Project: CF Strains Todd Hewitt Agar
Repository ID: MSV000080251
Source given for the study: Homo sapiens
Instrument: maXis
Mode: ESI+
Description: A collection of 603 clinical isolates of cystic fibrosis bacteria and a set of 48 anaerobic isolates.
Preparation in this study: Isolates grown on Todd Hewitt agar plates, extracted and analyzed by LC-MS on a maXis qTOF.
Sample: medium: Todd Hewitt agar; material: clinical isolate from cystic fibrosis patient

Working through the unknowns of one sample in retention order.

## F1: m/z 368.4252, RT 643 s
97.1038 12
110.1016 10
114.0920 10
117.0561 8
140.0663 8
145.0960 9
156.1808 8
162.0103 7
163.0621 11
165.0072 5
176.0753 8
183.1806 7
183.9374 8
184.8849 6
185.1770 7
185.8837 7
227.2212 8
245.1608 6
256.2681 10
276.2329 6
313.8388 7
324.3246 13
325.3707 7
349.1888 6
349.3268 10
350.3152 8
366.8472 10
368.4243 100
Tentative composition C25H54N+.

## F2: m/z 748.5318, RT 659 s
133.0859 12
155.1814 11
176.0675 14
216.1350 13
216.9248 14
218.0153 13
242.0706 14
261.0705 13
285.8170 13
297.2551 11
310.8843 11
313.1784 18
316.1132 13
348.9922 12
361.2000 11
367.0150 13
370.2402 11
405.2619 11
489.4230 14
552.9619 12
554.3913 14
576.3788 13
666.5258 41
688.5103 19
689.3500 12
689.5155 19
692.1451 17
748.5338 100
Losses from the precursor: C2H4O2 to 688.5103. Tentative composition C41H75NNaO9+. Another ion of the same compound would help confirm this.

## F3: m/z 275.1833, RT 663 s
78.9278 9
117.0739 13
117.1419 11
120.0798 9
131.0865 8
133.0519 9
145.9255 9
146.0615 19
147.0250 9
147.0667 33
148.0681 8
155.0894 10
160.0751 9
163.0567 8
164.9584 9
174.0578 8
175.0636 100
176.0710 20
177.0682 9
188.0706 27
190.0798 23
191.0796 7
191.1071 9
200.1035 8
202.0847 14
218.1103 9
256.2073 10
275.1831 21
Ion C17H24NO2+, likely [M+H]+ of C17H23NO2; structure open. What was isolated is the M+1 isotope of that ion.
